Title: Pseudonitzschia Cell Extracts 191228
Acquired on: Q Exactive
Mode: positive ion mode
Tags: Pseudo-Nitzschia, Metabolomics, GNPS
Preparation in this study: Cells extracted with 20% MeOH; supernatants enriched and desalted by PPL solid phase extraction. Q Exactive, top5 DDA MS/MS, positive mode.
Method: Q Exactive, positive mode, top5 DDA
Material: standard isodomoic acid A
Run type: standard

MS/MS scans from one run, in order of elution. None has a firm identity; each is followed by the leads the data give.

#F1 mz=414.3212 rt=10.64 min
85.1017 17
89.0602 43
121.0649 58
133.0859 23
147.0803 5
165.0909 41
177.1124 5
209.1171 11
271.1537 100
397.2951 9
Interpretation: The ion is C23H44NO5+. Estimated probability 1.00.
Peaks:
  85.1017 C6H13+
  121.0649 C8H9O+
  147.0803 C10H11O+
  165.0909 C10H13O2+
  209.1171 C12H17O3+
  397.2951 C23H41O5+ (NH3 lost)

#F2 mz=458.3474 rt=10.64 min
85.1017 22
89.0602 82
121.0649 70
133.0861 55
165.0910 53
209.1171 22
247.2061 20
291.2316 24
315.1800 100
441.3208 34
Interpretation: The ion is C25H48NO6+. Estimated probability 1.00.
Peaks:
  85.1017 C6H13+
  121.0649 C8H9O+
  165.0910 C10H13O2+
  209.1171 C12H17O3+
  247.2061 C17H27O+

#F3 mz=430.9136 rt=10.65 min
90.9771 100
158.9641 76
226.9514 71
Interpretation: Likely salt cluster ion: C6H6O12Na7+. Estimated probability 0.84.

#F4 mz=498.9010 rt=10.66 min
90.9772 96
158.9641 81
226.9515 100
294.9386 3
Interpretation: Likely salt cluster ion: C7H3O10F6Na6+. Estimated probability 0.96.

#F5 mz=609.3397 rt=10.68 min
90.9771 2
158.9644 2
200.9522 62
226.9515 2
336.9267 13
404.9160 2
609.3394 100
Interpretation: The ion is C34H50NaO8+. This ion alone may not settle the call.

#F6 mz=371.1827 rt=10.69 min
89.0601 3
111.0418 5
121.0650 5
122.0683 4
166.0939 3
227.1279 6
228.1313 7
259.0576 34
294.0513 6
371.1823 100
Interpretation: Best ion formula, uncertain: C20H28NaO5+. Estimated probability 0.59.
Peaks:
  111.0418 C4H8NaO2+
  121.0650 C8H9O+
  227.1279 C12H19O4+
  259.0576 C12H12NaO5+
  371.1823 C20H28NaO5+ (precursor)

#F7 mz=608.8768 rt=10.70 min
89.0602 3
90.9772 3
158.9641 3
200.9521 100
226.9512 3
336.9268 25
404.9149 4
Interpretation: Reads as inorganic or metal-containing ion. Estimated probability 0.80.

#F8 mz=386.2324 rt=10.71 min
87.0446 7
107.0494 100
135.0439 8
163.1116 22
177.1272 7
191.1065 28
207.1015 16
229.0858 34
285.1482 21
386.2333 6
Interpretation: Likely formula C23H28O4 ([M+NH4]+, ion C23H32NO4+). Estimated probability 0.82.
Peaks:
  87.0446 C4H7O2+
  107.0494 C7H7O+
  135.0439 C8H7O2+
  163.1116 C11H15O+
  177.1272 C12H17O+
  191.1065 C12H15O2+
  207.1015 C12H15O3+
  229.0858 C14H13O3+
  386.2333 C23H32NO4+ (precursor)

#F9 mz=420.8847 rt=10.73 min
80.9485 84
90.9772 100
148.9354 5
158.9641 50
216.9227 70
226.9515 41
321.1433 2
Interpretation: Reads as inorganic or metal-containing ion. Estimated probability 0.80.

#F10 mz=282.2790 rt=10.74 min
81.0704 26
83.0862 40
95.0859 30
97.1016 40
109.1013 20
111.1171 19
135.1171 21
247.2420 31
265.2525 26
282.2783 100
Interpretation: A weak lead: FA 18:1 amide, C18H35NO, [M+H]+. Estimated probability 0.63.
Peaks:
  81.0704 C6H9+
  83.0862 C6H11+
  95.0859 C7H11+
  97.1016 C7H13+
  109.1013 C8H13+
  111.1171 C8H15+
  135.1171 C10H15+
  247.2420 C18H31+ (H2O + NH3 lost)
  265.2525 C18H33O+ (NH3 lost)
  282.2783 C18H36NO+ (precursor)

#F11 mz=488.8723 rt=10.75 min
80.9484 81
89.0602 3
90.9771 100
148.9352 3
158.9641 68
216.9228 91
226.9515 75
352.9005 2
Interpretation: Reads as inorganic or metal-containing ion. Estimated probability 0.80.

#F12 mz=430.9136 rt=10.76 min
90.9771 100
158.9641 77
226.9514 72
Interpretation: Likely salt cluster ion: C6H6O12Na7+. Estimated probability 0.84.

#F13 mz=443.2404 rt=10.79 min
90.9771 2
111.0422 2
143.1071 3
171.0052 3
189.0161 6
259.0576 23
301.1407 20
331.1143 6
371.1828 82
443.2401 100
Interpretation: Likely formula C24H36O6 ([M+Na]+, ion C24H36NaO6+).

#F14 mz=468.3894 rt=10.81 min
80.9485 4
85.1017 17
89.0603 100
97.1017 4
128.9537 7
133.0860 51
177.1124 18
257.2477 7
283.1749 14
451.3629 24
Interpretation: Likely formula C24H50O7 ([M+NH4]+, ion C24H54NO7+). Estimated probability 0.81.
Peaks:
  85.1017 C6H13+
  97.1017 C7H13+
  257.2477 C16H33O2+
  451.3629 C24H51O7+ (NH3 lost)
Structure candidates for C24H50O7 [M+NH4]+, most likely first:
  Hexaethylene glycol monododecyl ether, CCCCCCCCCCCCOCCOCCOCCOCCOCCOCCO (0.38)
  CCCCCCCCCCC(C)OCCOCCOCCOCCOCCOCCO (in silico) (0.05)
  other (0.57)

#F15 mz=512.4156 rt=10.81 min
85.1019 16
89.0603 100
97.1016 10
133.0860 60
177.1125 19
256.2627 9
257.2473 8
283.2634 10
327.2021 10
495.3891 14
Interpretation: Tentatively Dodecylheptaglycol, CCCCCCCCCCCCOCCOCCOCCOCCOCCOCCOCCO or a related isomer (C26H54O8, [M+NH4]+). Class: Organooxygen compounds. Estimated probability 0.68.
Peaks:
  85.1019 C6H13+
  89.0603 C4H9O2+
  97.1016 C7H13+
  133.0860 C6H13O3+
  177.1125 C8H17O4+
  257.2473 C16H33O2+
  327.2021 C14H31O8+
  495.3891 C26H55O8+ (NH3 lost)
Structure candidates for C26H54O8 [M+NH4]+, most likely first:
  Dodecylheptaglycol, CCCCCCCCCCCCOCCOCCOCCOCCOCCOCCOCCO (0.68)
  other (0.32)

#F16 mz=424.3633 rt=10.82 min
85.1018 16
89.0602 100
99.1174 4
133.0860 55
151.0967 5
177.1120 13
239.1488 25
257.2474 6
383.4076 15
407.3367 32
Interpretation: [M+NH4]+ of C22H46O6; probably Laureth-5, CCCCCCCCCCCCOCCOCCOCCOCCOCCO or a near isomer. Class: Organooxygen compounds. Estimated probability 0.82.
Peaks:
  85.1018 C6H13+
  151.0967 C6H15O4+
  239.1488 C10H23O6+
  407.3367 C22H47O6+ (NH3 lost)
Structure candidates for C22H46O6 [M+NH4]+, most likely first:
  Laureth-5, CCCCCCCCCCCCOCCOCCOCCOCCOCCO (0.82)
  other (0.18)

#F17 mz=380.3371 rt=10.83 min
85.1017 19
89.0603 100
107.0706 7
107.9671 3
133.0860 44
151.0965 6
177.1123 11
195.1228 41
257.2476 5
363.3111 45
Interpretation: [M+NH4]+ of C20H42O5; probably 3,6,9,12-Tetraoxatetracosan-1-ol, CCCCCCCCCCCCOCCOCCOCCOCCO or a near isomer. Class: Organooxygen compounds. Estimated probability 0.83.
Peaks:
  85.1017 C6H13+
  107.0706 C4H11O3+
  151.0965 C6H15O4+
  195.1228 C8H19O5+
  363.3111 C20H43O5+ (NH3 lost)
Structure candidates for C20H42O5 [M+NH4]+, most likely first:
  3,6,9,12-Tetraoxatetracosan-1-ol, CCCCCCCCCCCCOCCOCCOCCOCCO (0.83)
  2-[2-[2-[2-(3-methylundecoxy)ethoxy]ethoxy]ethoxy]ethanol, CCCCCCCCC(C)CCOCCOCCOCCOCCO (0.06)
  other (0.11)

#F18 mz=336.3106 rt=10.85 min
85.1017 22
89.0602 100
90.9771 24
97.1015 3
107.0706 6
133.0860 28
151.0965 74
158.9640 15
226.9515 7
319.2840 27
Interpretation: [M+NH4]+ of C18H38O4; probably Triethylene Glycol Monododecyl Ether, CCCCCCCCCCCCOCCOCCOCCO or a near isomer. Estimated probability 0.71.
Peaks:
  85.1017 C6H13+
  107.0706 C4H11O3+
  151.0965 C6H15O4+
Structure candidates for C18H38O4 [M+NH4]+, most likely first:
  Triethylene Glycol Monododecyl Ether, CCCCCCCCCCCCOCCOCCOCCO (0.71)
  2-[2-[2-(10-methylundecoxy)ethoxy]ethoxy]ethanol, CC(C)CCCCCCCCCOCCOCCOCCO (0.06)
  2-[2-[2-(3-methylundecoxy)ethoxy]ethoxy]ethanol, CCCCCCCCC(C)CCOCCOCCOCCO (0.05)
  2-[2-[2-(9-methylundecoxy)ethoxy]ethoxy]ethanol, CCC(C)CCCCCCCCOCCOCCOCCO (0.04)
  2-[2-[2-(5-methylundecoxy)ethoxy]ethoxy]ethanol, CCCCCCC(C)CCCCOCCOCCOCCO (0.03)
  other (0.11)

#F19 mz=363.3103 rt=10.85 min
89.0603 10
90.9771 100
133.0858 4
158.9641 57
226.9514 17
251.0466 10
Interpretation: Best ion formula, uncertain: C20H43O5+. Some main peaks are unassigned, so the spectrum may be mixed.

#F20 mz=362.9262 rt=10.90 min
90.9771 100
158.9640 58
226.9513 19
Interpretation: Likely salt cluster ion: C5H5O10Na6+. Estimated probability 0.94.

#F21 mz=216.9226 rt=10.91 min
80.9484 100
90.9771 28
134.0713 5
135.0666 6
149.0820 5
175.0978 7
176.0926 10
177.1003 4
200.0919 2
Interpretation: Reads as inorganic or metal-containing ion. Estimated probability 0.80.

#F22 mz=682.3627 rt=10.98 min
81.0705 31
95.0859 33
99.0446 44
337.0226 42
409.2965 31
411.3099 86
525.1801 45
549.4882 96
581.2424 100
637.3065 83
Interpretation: Neutral losses: C2H7N to 637.3065.

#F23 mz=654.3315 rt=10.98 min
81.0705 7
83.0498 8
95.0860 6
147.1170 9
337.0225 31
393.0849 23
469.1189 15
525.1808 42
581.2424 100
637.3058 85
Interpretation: Best ion formula, uncertain: C33H54NO8P2+.

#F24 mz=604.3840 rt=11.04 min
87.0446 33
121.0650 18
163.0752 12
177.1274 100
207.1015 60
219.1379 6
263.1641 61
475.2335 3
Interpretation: [M+NH4]+ of C34H50O8, probably Cc1cc(CCC(=O)OCCOCCOCCOC(=O)CCc2cc(C)c(O)c(C(C)(C)C)c2)cc(C(C)(C)C)c1O. Class: Benzene and substituted derivatives. Estimated probability 0.85.
Peaks:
  87.0446 C4H7O2+
  121.0650 C8H9O+
  163.0752 C10H11O2+
  177.1274 C12H17O+ from *Cc1cc(C)c(O)c(C(C)(C)C)c1
  207.1015 C12H15O3+
  219.1379 C14H19O2+ from *C(=O)CCc1cc(C)c(O)c(C(C)(C)C)c1
  263.1641 C16H23O3+ from *CCOC(=O)CCc1cc(C)c(O)c(C(C)(C)C)c1
Structure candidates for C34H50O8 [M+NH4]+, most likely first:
  Cc1cc(CCC(=O)OCCOCCOCCOC(=O)CCc2cc(C)c(O)c(C(C)(C)C)c2)cc(C(C)(C)C)c1O (0.85)
  other (0.15)

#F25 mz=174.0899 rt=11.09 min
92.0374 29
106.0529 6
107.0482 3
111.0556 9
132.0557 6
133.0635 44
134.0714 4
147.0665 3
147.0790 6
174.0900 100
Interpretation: Neutral losses: HCN to 147.0790.

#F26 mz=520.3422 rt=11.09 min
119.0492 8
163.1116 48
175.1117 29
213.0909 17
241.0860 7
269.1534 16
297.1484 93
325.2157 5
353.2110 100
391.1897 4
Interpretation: Likely formula C33H42O4 ([M+NH4]+, ion C33H46NO4+). Estimated probability 0.95.
Peaks:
  119.0492 C8H7O+
  163.1116 C11H15O+
  175.1117 C12H15O+
  213.0909 C14H13O2+
  241.0860 C15H13O3+
  269.1534 C18H21O2+
  297.1484 C19H21O3+

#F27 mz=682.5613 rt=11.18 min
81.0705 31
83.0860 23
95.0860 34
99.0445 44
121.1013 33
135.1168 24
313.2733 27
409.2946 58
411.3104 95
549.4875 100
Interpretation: Best ion formula, uncertain: C40H76NO7+. Estimated probability 0.58.
Peaks:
  81.0705 C6H9+
  83.0860 C6H11+
  95.0860 C7H11+
  99.0445 C5H7O2+
  121.1013 C9H13+
  135.1168 C10H15+
Structure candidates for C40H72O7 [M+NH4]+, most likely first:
  CCCCCCCCC=CCCCCCCCC(=O)OCC(COC(=O)O)OC(=O)CCCCCCCC=CCCCCCCCC (0.10)
  other (0.90)

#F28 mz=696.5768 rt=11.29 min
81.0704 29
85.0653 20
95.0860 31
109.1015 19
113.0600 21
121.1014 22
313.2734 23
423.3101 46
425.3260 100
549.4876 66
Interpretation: Best ion formula, uncertain: C41H78NO7+. Class: Glycerolipids. Estimated probability 0.86.
Peaks:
  81.0704 C6H9+
  85.0653 C5H9O+
  95.0860 C7H11+
  109.1015 C8H13+
  113.0600 C6H9O2+
  121.1014 C9H13+
  549.4876 C35H65O4+

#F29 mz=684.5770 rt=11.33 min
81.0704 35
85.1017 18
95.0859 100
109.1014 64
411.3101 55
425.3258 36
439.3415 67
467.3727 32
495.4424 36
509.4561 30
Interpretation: Likely formula C40H74O7 ([M+NH4]+, ion C40H78NO7+). Estimated probability 0.79.
Peaks:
  81.0704 C6H9+
  85.1017 C6H13+
  95.0859 C7H11+
  109.1014 C8H13+
  495.4424 C31H59O4+

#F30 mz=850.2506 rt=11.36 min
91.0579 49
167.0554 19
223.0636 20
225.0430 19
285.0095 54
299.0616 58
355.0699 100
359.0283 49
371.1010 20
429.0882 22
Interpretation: Reads as siloxane background ion. Estimated probability 0.95.

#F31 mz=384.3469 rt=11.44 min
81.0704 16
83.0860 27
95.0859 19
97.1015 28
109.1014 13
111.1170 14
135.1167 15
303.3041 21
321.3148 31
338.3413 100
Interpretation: Likely formula C23H45NO3 ([M+H]+, ion C23H46NO3+). Estimated probability 0.98.
Peaks:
  81.0704 C6H9+
  83.0860 C6H11+
  95.0859 C7H11+
  97.1015 C7H13+
  109.1014 C8H13+
  111.1170 C8H15+
  135.1167 C10H15+
Structure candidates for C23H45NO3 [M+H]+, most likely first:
  23-amino-23-oxotricosanoic acid, NC(=O)CCCCCCCCCCCCCCCCCCCCCC(=O)O (0.14)
  other (0.86)

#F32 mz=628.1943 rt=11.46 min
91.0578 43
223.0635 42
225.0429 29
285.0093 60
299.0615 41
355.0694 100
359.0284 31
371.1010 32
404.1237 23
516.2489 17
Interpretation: Reads as siloxane background ion. Estimated probability 0.95.

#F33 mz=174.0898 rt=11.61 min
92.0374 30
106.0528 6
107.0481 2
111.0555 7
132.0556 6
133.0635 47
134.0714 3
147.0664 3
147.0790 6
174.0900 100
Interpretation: Neutral losses: HCN to 147.0790.

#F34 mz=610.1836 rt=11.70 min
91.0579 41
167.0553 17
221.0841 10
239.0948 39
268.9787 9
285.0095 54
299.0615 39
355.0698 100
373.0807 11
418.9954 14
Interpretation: Reads as siloxane background ion. Estimated probability 0.95.
